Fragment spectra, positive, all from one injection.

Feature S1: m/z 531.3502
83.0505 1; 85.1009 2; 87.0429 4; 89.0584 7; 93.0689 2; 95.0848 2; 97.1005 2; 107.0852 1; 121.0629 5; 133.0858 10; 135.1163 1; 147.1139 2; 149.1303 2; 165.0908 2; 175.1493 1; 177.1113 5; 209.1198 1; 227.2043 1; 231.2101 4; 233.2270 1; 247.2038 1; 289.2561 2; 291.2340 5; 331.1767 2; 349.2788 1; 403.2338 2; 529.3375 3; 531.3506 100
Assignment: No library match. No formula scored well. Fragments with one fitting formula: 135.1163 C10H15+, 133.0858 C6H13O3+, 107.0852 C8H11+, 97.1005 C7H13+, 95.0848 C7H11+, 93.0689 C7H9+, 89.0584 C4H9O2+, 87.0429 C4H7O2+, 85.1009 C6H13+. Commonly read as 133.0858 (polyethylene glycol unit), 89.0584 (polyethylene glycol unit), though other structures fit. RT = 5.5 min

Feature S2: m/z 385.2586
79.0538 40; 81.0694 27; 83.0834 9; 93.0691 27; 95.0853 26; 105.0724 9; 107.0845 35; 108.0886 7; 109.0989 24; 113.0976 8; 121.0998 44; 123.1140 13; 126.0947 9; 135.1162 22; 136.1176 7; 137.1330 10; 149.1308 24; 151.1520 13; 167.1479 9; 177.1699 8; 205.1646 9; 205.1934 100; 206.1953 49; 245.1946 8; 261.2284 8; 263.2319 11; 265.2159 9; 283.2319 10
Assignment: Ion C21H37O6+, likely [M+H]+ of C21H36O6; structure open. RT = 5.6 min.
Fragment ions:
  m/z 79.0538 C6H7+
  m/z 81.0694 C6H9+
  m/z 93.0691 C7H9+
  m/z 95.0853 C7H11+
  m/z 107.0845 C8H11+
  m/z 121.0998 C9H13+
  m/z 135.1162 C10H15+
  m/z 149.1308 C11H17+
  m/z 205.1934 C15H25+ (loss of C6H12O6)
  m/z 265.2159 C17H29O2+ (loss of C4H8O4)

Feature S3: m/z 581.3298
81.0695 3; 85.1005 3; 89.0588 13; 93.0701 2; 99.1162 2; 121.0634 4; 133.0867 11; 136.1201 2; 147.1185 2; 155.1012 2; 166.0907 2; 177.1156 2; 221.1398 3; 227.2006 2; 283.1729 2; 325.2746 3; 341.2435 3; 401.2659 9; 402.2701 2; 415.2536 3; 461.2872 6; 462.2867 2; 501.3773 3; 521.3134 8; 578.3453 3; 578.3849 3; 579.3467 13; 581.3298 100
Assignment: Best ion formula, uncertain: C26H54NaO10S+. This spectrum alone may not be enough to confirm it. RT = 5.6 min.
Fragment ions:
  m/z 81.0695 C6H9+
  m/z 85.1005 C6H13+
  m/z 89.0588 C4H9O2+
  m/z 93.0701 C7H9+
  m/z 99.1162 C7H15+
  m/z 121.0634 C8H9O+
  m/z 147.1185 C8H19S+
  m/z 227.2006 C14H27O2+
  m/z 415.2536 C18H39O10+ (loss of C8H15NaS)
  m/z 501.3773 C26H54NaO7+ (loss of SO3)
  m/z 521.3134 C26H49O8S+ (loss of H5NaO2)
  m/z 581.3298 C26H54NaO10S+ (precursor)
Ranked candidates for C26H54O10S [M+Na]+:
  CCCCCCCCCCCCCCOCCOCCOCCOCCOCCOCCOS(=O)(=O)O: 0.29
  none of these: 0.71

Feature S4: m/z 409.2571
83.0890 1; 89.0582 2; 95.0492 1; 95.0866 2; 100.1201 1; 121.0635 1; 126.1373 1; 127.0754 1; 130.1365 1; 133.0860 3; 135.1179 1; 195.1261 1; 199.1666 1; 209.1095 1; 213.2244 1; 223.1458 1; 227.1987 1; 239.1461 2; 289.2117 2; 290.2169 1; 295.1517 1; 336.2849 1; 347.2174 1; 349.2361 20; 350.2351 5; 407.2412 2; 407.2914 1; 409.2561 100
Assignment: Best ion formula, uncertain: C21H38NaO6+. A better scan would help confirm this. RT = 5.6 min.
Fragment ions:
  m/z 121.0635 C8H9O+
  m/z 227.1987 C14H27O2+ (loss of C7H11NaO4)
  m/z 289.2117 C17H30NaO2+ (loss of C4H8O4)
  m/z 347.2174 C19H32NaO4+ (loss of C2H6O2)
  m/z 349.2361 C21H33O4+ (loss of H5NaO2)
  m/z 409.2561 C21H38NaO6+ (precursor)

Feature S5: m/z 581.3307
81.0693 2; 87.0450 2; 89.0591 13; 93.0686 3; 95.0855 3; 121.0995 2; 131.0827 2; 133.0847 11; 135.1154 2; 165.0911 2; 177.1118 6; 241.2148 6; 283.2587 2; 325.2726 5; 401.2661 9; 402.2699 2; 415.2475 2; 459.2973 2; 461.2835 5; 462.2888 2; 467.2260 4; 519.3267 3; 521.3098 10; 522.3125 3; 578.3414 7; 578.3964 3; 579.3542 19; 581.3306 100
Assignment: Best ion formula, uncertain: C29H50NaO10+. RT = 5.6 min.
Fragment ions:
  m/z 81.0693 C6H9+
  m/z 89.0591 C4H9O2+
  m/z 93.0686 C7H9+
  m/z 95.0855 C7H11+
  m/z 133.0847 C6H13O3+
  m/z 135.1154 C10H15+
  m/z 165.0911 C10H13O2+
  m/z 177.1118 C8H17O4+
  m/z 241.2148 C15H29O2+
  m/z 325.2726 C20H37O3+
  m/z 401.2661 C23H38NaO4+ (loss of C6H12O6)
  m/z 461.2835 C25H42NaO6+ (loss of C4H8O4)
  m/z 467.2260 C22H36NaO9+ (loss of C7H14O)
  m/z 519.3267 C28H48NaO7+ (loss of CH2O3)
  m/z 521.3098 C29H45O8+ (loss of H5NaO2)
  m/z 581.3306 C29H50NaO10+ (precursor)

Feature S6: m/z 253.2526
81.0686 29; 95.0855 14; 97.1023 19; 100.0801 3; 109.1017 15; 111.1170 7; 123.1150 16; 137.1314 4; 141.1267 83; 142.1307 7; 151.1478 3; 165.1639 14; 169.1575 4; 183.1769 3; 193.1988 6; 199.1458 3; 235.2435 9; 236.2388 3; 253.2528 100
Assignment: Ion C17H33O+, likely [M+H]+ of C17H32O; structure open. RT = 5.7 min.
Fragment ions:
  m/z 81.0686 C6H9+ (loss of C11H24O)
  m/z 95.0855 C7H11+ (loss of C10H22O)
  m/z 109.1017 C8H13+ (loss of C9H20O)
  m/z 111.1170 C8H15+ (loss of C9H18O)
  m/z 137.1314 C10H17+ (loss of C7H16O)
  m/z 141.1267 C9H17O+ (loss of C8H16)
  m/z 165.1639 C12H21+ (loss of C5H12O)
  m/z 169.1575 C11H21O+ (loss of C6H12)
  m/z 253.2528 C17H33O+ (precursor)

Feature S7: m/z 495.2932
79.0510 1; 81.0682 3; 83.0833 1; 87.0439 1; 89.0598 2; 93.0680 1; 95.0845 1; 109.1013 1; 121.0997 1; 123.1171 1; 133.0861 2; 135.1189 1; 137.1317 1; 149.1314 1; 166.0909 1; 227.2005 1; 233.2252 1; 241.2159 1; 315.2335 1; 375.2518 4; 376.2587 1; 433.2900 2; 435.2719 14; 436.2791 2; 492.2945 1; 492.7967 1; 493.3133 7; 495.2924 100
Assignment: Best ion formula, uncertain: C25H44NaO8+. RT = 5.7 min.
Fragment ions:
  m/z 87.0439 C4H7O2+
  m/z 89.0598 C4H9O2+
  m/z 95.0845 C7H11+
  m/z 109.1013 C8H13+
  m/z 121.0997 C9H13+
  m/z 123.1171 C9H15+
  m/z 133.0861 C6H13O3+
  m/z 137.1317 C10H17+
  m/z 149.1314 C11H17+
  m/z 227.2005 C14H27O2+
  m/z 233.2252 C17H29+
  m/z 241.2159 C15H29O2+
  m/z 375.2518 C23H35O4+ (loss of C2H9NaO4)
  m/z 433.2900 C24H42NaO5+ (loss of CH2O3)
  m/z 495.2924 C25H44NaO8+ (precursor)

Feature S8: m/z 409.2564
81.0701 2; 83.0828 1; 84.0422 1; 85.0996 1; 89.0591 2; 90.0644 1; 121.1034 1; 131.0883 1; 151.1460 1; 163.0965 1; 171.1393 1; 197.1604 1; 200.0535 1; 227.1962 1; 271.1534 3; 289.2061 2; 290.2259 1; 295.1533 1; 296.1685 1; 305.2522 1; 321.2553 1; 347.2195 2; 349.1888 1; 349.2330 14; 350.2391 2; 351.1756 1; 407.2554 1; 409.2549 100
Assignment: Best ion formula, uncertain: C21H38NaO6+. RT = 5.7 min.
Fragment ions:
  m/z 81.0701 C6H9+
  m/z 163.0965 C7H15O4+
  m/z 271.1534 C14H23O5+ (loss of C7H15NaO)
  m/z 349.2330 C19H34NaO4+ (loss of C2H4O2)
  m/z 351.1756 C17H28NaO6+ (loss of C4H10)
  m/z 409.2549 C21H38NaO6+ (precursor)

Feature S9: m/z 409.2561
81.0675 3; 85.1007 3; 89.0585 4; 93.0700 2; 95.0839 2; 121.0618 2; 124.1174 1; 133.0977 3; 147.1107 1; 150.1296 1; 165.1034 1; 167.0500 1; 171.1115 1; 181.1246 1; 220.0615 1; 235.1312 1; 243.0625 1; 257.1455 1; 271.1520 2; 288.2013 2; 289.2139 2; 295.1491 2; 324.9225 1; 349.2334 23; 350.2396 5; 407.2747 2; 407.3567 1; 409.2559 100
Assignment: Best ion formula, uncertain: C21H38NaO6+. RT = 5.7 min.
Fragment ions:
  m/z 85.1007 C6H13+
  m/z 93.0700 C7H9+
  m/z 121.0618 C6H10NaO+
  m/z 295.1491 C14H24NaO5+ (loss of C7H14O)
  m/z 349.2334 C19H34NaO4+ (loss of C2H4O2)
  m/z 409.2559 C21H38NaO6+ (precursor)

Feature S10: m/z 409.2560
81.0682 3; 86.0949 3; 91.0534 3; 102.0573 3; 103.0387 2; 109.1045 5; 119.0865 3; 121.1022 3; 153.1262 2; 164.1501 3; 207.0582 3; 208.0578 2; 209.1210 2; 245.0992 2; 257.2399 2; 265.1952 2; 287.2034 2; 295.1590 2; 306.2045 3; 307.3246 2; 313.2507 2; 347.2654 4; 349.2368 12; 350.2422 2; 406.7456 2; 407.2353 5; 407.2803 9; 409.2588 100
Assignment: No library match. No formula scored well. Fragments with one fitting formula: 103.0387 C4H7O3+, 91.0534 C7H7+. Commonly read as 91.0534 (benzyl or tropylium), though other structures fit. RT = 5.7 min

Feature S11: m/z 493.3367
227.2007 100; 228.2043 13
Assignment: Best ion formula, uncertain: C25H49O9+. RT = 5.8 min.
Fragment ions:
  m/z 227.2007 C14H27O2+

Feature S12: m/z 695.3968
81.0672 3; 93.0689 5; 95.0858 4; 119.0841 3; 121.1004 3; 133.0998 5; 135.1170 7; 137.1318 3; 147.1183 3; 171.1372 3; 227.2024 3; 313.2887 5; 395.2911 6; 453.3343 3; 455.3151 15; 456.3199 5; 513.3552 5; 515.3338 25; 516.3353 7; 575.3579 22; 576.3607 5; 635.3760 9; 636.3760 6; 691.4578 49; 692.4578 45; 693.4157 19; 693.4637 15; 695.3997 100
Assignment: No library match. No formula scored well. Mass differences fit C2H4O2 to 635.3760, C6H12O6 to 515.3338. Fragments with one fitting formula: 137.1318 C10H17+, 135.1170 C10H15+, 133.0998 C10H13+, 121.1004 C9H13+, 95.0858 C7H11+, 93.0689 C7H9+. RT = 6.2 min

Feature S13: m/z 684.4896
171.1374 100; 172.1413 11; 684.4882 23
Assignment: Ion C34H70NO12+, likely [M+NH4]+ of C34H66O12; structure open. RT = 6.2 min.
Fragment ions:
  m/z 171.1374 C10H19O2+
  m/z 684.4882 C34H70NO12+ (precursor)
Ranked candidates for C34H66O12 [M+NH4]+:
  CCCCCCCC(=O)OCCOCCOCCOCCOCCOCCOCCOCCOCCOC(=O)CCCCCCC: 0.46
  CCCCC(CC)C(=O)OCCOCCOCCOCCOCCOCCOCCOCCOCCOC(=O)C(CC)CCCC: 0.09
  CCCCCCCC(=O)OCCOCCOCCOCCOCCOCCOCCOCCOCCOC(=O)C(CC)CCCC: 0.04
  none of these: 0.41

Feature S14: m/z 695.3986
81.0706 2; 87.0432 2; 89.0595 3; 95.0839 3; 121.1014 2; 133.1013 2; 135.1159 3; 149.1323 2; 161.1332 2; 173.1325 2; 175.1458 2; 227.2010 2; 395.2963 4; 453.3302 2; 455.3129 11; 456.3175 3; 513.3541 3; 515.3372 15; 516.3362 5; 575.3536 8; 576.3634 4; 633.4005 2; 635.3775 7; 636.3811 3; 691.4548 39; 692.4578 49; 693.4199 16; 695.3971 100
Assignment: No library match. No formula scored well. Mass differences fit C2H4O2 to 635.3775. Fragments with one fitting formula: 135.1159 C10H15+, 89.0595 C4H9O2+. RT = 6.2 min

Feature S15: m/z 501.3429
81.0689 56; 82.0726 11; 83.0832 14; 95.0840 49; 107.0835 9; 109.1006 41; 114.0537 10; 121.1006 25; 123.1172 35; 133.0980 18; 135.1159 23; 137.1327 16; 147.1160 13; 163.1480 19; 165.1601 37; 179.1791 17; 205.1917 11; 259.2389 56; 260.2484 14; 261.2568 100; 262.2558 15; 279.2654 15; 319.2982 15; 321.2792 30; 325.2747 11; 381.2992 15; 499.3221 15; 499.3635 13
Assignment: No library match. No formula scored well. Mass differences fit C6H12O6 to 321.2792. Fragments with one fitting formula: 163.1480 C12H19+, 147.1160 C11H15+, 137.1327 C10H17+, 135.1159 C10H15+, 123.1172 C9H15+, 121.1006 C9H13+, 114.0537 C5H8NO2+, 109.1006 C8H13+, 81.0689 C6H9+. RT = 6.4 min

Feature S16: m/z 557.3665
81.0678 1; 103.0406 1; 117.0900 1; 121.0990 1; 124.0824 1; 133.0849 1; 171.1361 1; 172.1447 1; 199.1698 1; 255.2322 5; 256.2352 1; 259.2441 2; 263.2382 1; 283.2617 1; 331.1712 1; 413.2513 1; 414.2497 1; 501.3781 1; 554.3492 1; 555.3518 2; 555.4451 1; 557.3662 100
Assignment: Tentatively CCCCCCCCCCCCCCCC(=O)OCCOCCOCCOCCOCCOCC(=O)O or a related isomer (C28H54O9, [M+Na]+). A better scan would help confirm this. RT = 6.4 min.
Fragment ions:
  m/z 117.0900 C6H13O2+
  m/z 133.0849 C6H13O3+
  m/z 171.1361 C10H19O2+
  m/z 255.2322 C16H31O2+
  m/z 283.2617 C18H35O2+
  m/z 331.1712 C14H28NaO7+
  m/z 413.2513 C20H38NaO7+ (loss of C8H16O2)
  m/z 557.3662 C28H54NaO9+ (precursor)
Ranked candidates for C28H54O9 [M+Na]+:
  CCCCCCCCCCCCCCCC(=O)OCCOCCOCCOCCOCCOCC(=O)O: 0.62
  none of these: 0.38

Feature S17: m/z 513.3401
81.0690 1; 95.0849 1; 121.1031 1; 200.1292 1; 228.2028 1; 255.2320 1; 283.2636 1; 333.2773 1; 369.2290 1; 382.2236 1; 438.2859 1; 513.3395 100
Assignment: Composition C26H50NaO8+; not identified further. A better scan would help confirm this. RT = 6.4 min

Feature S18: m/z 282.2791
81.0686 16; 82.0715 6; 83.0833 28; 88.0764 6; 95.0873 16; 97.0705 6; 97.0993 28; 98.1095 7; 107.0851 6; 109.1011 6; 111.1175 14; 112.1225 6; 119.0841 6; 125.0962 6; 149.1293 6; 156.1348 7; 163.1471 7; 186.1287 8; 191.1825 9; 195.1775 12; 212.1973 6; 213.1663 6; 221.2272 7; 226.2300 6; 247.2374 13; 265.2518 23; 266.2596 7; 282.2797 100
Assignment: Composition C18H36NO+; not identified further. RT = 6.4 min

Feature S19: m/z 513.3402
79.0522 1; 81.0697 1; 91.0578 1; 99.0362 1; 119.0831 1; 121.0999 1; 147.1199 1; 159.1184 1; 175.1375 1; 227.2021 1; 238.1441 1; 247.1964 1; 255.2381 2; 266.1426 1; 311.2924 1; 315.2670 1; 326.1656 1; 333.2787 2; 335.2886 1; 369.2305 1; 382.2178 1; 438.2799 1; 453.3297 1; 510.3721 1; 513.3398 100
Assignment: Best ion formula, uncertain: C26H50NaO8+. A better scan would help confirm this. RT = 6.5 min

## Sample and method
Organism: Homo sapiens
Instrument: maXis
Sample: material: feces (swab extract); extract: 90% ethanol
Study: AMG 500 09202016
